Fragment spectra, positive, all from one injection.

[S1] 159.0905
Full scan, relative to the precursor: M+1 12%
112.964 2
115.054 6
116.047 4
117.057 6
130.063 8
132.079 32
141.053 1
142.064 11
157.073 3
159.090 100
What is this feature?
C10H11N2+; most likely C10H10N2 as [M+H]+. No structure assigned. Estimated probability 0.79. RT = 125 s Energy setting: 10.
Fragment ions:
115.054 = C9H7+ (loss of CH4N2)
117.057 = C8H7N+•
132.079 = C9H10N+ (loss of HCN)
142.064 = C10H8N+ (loss of NH3)
159.090 = precursor

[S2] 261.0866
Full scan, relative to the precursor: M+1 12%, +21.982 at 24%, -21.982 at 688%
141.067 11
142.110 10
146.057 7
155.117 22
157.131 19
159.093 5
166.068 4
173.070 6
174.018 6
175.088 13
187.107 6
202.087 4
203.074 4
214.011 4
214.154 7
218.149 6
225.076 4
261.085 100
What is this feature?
Ion formula C8H18N2NaO4S+; adduct and structure open. This ion alone may not settle the call. RT = 154 s Energy setting: 18.

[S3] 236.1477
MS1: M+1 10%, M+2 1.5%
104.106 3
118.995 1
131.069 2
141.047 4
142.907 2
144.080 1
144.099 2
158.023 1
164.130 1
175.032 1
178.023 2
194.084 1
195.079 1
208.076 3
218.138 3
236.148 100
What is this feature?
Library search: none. No confident formula. Neutral losses: H2O to 218.138, C5H8O4 to 104.106. Small ions: 131.069 C6H11O3+, 104.106 C5H14NO+. Often a marker: 104.106 (choline); isomers are possible. RT = 138 s Energy setting: 16.

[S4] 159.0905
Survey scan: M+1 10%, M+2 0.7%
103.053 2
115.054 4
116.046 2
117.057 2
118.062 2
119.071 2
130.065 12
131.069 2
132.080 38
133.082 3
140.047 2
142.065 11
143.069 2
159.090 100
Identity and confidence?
Ion formula C10H11N2+; adduct and structure open. This scan alone may not settle the call. Estimated probability 0.98. RT = 156 s Energy setting: 10.
Chance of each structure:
1,2,3,4-tetrahydropyrrolo[2,3-b]indole, c1ccc2c3c([nH]c2c1)NCC3 as [M+H]+ 17%
2-amino-1-(1H-indol-3-yl)ethanol, NCC(O)c1c[nH]c2ccccc12 as [M+H-H2O]+ 3%
other 80%
Fragment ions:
103.053 = C8H7+ (loss of C2H4N2)
115.054 = C9H7+ (loss of CH4N2)
130.065 = C9H8N+ (loss of CH3N)
132.080 = C9H10N+ (loss of HCN)
159.090 = precursor

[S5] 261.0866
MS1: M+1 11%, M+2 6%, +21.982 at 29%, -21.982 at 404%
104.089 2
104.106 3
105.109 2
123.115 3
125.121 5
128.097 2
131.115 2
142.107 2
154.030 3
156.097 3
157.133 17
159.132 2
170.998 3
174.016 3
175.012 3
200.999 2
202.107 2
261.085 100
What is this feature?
Ion formula C8H18N2NaO4S+; adduct and structure open. This ion alone may not settle the call. RT = 129 s Energy setting: 18.

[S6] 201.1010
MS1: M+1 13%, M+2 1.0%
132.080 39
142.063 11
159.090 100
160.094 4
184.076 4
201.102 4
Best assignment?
Ion formula probably C12H13N2O+. This spectrum alone may not be enough to confirm it. Estimated probability 0.81. RT = 117 s Energy setting: 14.
Fragment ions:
132.080 = C9H10N+ (loss of C3H3NO)
142.063 = C10H8N+ (loss of C2H5NO)
159.090 = C10H11N2+ (loss of C2H2O)
201.102 = precursor

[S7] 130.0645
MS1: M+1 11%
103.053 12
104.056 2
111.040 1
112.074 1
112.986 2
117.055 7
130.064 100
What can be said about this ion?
Ion formula probably C9H8N+. May be an in-source fragment. Estimated probability 0.88. RT = 118 s Energy setting: 8.
Fragment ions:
103.053 = C8H7+ (loss of HCN)
130.064 = precursor

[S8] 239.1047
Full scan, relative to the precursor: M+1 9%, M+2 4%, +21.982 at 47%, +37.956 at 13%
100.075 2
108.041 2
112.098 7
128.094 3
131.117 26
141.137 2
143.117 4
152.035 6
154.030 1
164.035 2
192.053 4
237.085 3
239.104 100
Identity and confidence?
Tentatively 4-(2-Hydroxyethyl)-1-piperazineethanesulfonic acid, O=S(=O)(O)CCN1CCN(CCO)CC1 (C8H18N2O4S, [M+H]+). Class: Diazinanes. Estimated probability 0.62. RT = 112 s Energy setting: 17.
Chance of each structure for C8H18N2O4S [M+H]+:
4-(2-Hydroxyethyl)-1-piperazineethanesulfonic acid, O=S(=O)(O)CCN1CCN(CCO)CC1 62%
other 38%
Fragment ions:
100.075 = C5H10NO+
131.117 = C6H15N2O+
141.137 = C8H17N2+ (loss of H2O4S)
143.117 = C7H15N2O+ (loss of CH4O3S)
239.104 = precursor

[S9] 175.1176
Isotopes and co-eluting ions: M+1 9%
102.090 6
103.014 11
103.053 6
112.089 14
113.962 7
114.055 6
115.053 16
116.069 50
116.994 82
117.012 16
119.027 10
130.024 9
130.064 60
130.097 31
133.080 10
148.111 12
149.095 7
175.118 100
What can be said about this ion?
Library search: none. No confident formula. Neutral losses: CH3NO to 130.097. Small ions: 116.069 C5H10NO2+, 102.090 C5H12NO+. RT = 143 s Energy setting: 12.

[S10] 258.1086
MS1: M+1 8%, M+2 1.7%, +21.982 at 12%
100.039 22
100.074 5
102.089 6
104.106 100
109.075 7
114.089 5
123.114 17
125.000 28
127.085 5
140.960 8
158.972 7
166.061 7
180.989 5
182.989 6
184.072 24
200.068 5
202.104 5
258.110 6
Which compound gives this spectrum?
Ion formula C8H21NO6P+; adduct and structure open. Class: Glycerophospholipids. This scan alone may not settle the call. Estimated probability 0.98. RT = 134 s Energy setting: 18.
Fragment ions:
100.039 = C4H6NO2+
104.106 = C5H14NO+
125.000 = C2H6O4P+
166.061 = C5H13NO3P+ (loss of C3H8O3)
184.072 = C5H15NO4P+ (loss of C3H6O2)
200.068 = C5H15NO5P+ (loss of C3H6O)
258.110 = precursor

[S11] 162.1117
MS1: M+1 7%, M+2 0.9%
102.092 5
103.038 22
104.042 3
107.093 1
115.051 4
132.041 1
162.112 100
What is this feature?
Ion formula C7H16NO3+; adduct and structure open. This scan alone may not settle the call. Estimated probability 0.98. RT = 117 s Energy setting: 10.5.
Chance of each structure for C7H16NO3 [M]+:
Carnitine, C[N+](C)(C)CC(O)CC(=O)O 18%
CC(=O)OC(O)C[N+](C)(C)C (in silico) 13%
(2-hydroxy-3-methoxy-3-oxopropyl)-trimethylazanium, COC(=O)C(O)C[N+](C)(C)C 9%
other 60%
Fragment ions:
103.038 = C4H7O3+ (loss of C3H9N)
162.112 = precursor

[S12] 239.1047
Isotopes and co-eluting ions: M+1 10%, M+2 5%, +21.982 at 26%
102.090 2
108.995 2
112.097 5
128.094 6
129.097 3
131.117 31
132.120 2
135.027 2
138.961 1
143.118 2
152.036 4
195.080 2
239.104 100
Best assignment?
[M+H]+ of C8H18N2O4S, probably 4-(2-Hydroxyethyl)-1-piperazineethanesulfonic acid, O=S(=O)(O)CCN1CCN(CCO)CC1. Class: Diazinanes. This scan alone may not settle the call. Estimated probability 0.79. RT = 125 s Energy setting: 17.
Chance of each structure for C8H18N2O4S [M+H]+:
4-(2-Hydroxyethyl)-1-piperazineethanesulfonic acid, O=S(=O)(O)CCN1CCN(CCO)CC1 79%
other 21%
Fragment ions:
102.090 = C5H12NO+
108.995 = C2H5O3S+
131.117 = C6H15N2O+ (*N1CCN(CCO)CC1)
143.118 = C7H15N2O+ (*CN1CCN(CCO)CC1)
152.036 = C4H10NO3S+ (loss of C4H9NO)
239.104 = precursor

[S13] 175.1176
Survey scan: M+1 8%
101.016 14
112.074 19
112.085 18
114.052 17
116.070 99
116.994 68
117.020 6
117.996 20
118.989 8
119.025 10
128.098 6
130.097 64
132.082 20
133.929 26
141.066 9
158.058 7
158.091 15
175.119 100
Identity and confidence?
Tentatively Arginine, NC(N)=NCCCC(N)C(=O)O or a related isomer (C6H14N4O2, [M+H]+). Class: Carboxylic acids and derivatives. Estimated probability 0.61. RT = 113 s Energy setting: 12.
Chance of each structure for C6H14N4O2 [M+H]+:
Arginine, NC(N)=NCCCC(N)C(=O)O 22%
other 78%
Fragment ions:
112.085 = C5H10N3+ (loss of CH5NO2)
116.070 = C5H10NO2+ (loss of CH5N3)
130.097 = C5H12N3O+ (loss of CH3NO)
158.091 = C6H12N3O2+ (loss of NH3)
175.119 = precursor

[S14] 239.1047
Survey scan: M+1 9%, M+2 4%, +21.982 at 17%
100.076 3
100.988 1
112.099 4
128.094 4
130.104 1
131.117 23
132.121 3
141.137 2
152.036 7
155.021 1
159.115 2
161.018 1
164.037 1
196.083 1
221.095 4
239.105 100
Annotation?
[M+H]+ of C8H18N2O4S, probably 4-(2-Hydroxyethyl)-1-piperazineethanesulfonic acid, O=S(=O)(O)CCN1CCN(CCO)CC1. Class: Diazinanes. This scan alone may not settle the call. Estimated probability 0.79. RT = 145 s Energy setting: 17.
Chance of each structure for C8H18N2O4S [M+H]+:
4-(2-Hydroxyethyl)-1-piperazineethanesulfonic acid, O=S(=O)(O)CCN1CCN(CCO)CC1 79%
other 21%
Fragment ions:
100.076 = C5H10NO+
131.117 = C6H15N2O+ (*N1CCN(CCO)CC1)
141.137 = C8H17N2+ (loss of H2O4S)
152.036 = C4H10NO3S+ (loss of C4H9NO)
239.105 = precursor

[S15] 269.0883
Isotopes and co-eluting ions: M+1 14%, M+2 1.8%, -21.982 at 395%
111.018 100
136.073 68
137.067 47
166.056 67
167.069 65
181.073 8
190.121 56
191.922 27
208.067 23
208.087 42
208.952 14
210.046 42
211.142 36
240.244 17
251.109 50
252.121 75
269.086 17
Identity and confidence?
Ion formula C13H14N2NaO3+; adduct and structure open. This ion alone may not settle the call. Much of the strong signal is not assigned to this ion. RT = 138 s Energy setting: 19.

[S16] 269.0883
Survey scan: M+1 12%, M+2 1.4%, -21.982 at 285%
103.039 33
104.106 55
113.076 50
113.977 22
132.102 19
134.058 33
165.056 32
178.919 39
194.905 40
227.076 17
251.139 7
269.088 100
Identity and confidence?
Ion formula C13H14N2NaO3+; adduct and structure open. This ion alone may not settle the call. RT = 110 s Energy setting: 19.

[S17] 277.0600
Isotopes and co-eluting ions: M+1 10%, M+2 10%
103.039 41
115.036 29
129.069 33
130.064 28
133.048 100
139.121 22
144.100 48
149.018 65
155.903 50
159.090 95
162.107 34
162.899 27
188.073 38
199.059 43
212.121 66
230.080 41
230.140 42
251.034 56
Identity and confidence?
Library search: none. No confident formula. Small ions: 129.069 C10H9+. RT = 113 s Energy setting: 19.7.

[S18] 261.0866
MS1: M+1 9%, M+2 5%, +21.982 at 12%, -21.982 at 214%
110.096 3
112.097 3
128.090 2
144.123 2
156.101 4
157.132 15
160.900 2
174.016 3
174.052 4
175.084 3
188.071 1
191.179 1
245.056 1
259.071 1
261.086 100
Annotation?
Tentatively 4-(2-Hydroxyethyl)-1-piperazineethanesulfonic acid, O=S(=O)(O)CCN1CCN(CCO)CC1 (C8H18N2O4S, [M+Na]+). Class: Diazinanes. This ion alone may not settle the call. Estimated probability 0.63. RT = 113 s Energy setting: 18.
Fragment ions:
110.096 = C7H12N+
156.101 = C8H14NO2+
157.132 = C8H17N2O+
188.071 = C6H15NNaO2S+ (loss of C2H3NO2)
261.086 = precursor

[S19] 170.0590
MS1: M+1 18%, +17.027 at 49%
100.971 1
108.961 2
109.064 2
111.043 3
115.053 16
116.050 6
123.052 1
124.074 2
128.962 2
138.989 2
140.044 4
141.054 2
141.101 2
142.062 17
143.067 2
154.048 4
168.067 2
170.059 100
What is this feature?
Ion formula probably C11H8NO+. RT = 114 s Energy setting: 11.

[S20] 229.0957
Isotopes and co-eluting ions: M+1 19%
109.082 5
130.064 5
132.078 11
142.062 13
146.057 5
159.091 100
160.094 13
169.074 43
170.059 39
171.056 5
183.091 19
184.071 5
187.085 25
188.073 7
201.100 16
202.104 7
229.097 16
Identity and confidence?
Ion formula C13H13N2O2+; adduct and structure open. This scan alone may not settle the call. Estimated probability 0.97. RT = 110 s Energy setting: 16.
Fragment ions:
130.064 = C9H8N+ (loss of C4H5NO2)
159.091 = C10H11N2+ (loss of C3H2O2)
169.074 = C11H9N2+ (loss of C2H4O2)
170.059 = C11H8NO+ (loss of C2H5NO)
187.085 = C11H11N2O+ (loss of C2H2O)
201.100 = C12H13N2O+ (loss of CO)
229.097 = precursor

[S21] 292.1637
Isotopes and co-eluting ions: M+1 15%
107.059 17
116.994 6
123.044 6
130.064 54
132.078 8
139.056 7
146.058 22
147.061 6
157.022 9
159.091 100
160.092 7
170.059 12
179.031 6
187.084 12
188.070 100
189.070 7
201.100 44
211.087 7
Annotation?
C15H22N3O3+; most likely C15H18N2O3 as [M+NH4]+. No structure assigned. Estimated probability 0.72. RT = 141 s Energy setting: 21.
Chance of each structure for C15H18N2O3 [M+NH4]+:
ethyl (2S)-2-acetamido-3-(1H-indol-3-yl)propanoate, CCOC(=O)C(Cc1c[nH]c2ccccc12)NC(C)=O 16%
3-(1H-indol-3-yl)-2-(2-methylpropanamido)propanoic acid, CC(C)C(=O)NC(Cc1c[nH]c2ccccc12)C(=O)O 13%
C4:0 N-Acyl Tryptophan, CCCC(=O)NC(Cc1c[nH]c2ccccc12)C(=O)O (in silico) 9%
other 62%
Fragment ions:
107.059 = C6H7N2+
123.044 = C7H7O2+
130.064 = C9H8N+
159.091 = C10H11N2+
188.070 = C11H10NO2+
201.100 = C12H13N2O+ (loss of C3H9NO2)

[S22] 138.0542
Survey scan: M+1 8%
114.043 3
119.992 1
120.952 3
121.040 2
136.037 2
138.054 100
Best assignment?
Ion formula probably C7H8NO2+. RT = 133 s Energy setting: 9.

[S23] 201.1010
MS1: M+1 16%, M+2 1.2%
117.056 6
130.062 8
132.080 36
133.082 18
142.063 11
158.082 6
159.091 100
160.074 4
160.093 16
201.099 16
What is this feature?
Ion formula probably C12H13N2O+. This spectrum alone may not be enough to confirm it. Estimated probability 0.83. RT = 125 s Energy setting: 14.
Fragment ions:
132.080 = C9H10N+ (loss of C3H3NO)
159.091 = C10H11N2+ (loss of C2H2O)
160.074 = C10H10NO+ (loss of C2H3N)
201.099 = precursor

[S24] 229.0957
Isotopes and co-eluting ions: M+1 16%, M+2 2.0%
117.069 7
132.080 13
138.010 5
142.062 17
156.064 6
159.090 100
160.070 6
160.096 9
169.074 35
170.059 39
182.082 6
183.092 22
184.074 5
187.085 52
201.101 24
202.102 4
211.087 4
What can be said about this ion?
Tentatively N-Acetyltryptophan, CC(=O)NC(Cc1c[nH]c2ccccc12)C(=O)O (C13H14N2O3, [M+H-H2O]+). Class: Carboxylic acids and derivatives. Estimated probability 0.66. RT = 152 s Energy setting: 16.
Chance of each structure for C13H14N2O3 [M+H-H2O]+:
N-Acetyltryptophan, CC(=O)NC(Cc1c[nH]c2ccccc12)C(=O)O 66%
other 34%
Fragment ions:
117.069 = C9H9+
132.080 = C9H10N+ (loss of C4H3NO2)
159.090 = C10H11N2+ (loss of C3H2O2)
169.074 = C11H9N2+ (loss of C2H4O2)
170.059 = C11H8NO+ (loss of C2H5NO)
184.074 = C12H10NO+ (loss of CH3NO)
187.085 = C11H11N2O+ (loss of C2H2O)
201.101 = C12H13N2O+ (loss of CO)

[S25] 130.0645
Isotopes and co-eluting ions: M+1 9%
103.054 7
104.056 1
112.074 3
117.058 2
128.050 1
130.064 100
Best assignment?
Ion formula C9H8N+; adduct and structure open. This scan alone may not settle the call. Estimated probability 0.98. RT = 126 s Energy setting: 8.
Fragment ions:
103.054 = C8H7+ (loss of HCN)
130.064 = precursor

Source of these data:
Organism or sample type: Homo sapiens
Acquired on: Agilent 6550 QTOF
Material: follicular fluid
Method: RPLC positive mode
Run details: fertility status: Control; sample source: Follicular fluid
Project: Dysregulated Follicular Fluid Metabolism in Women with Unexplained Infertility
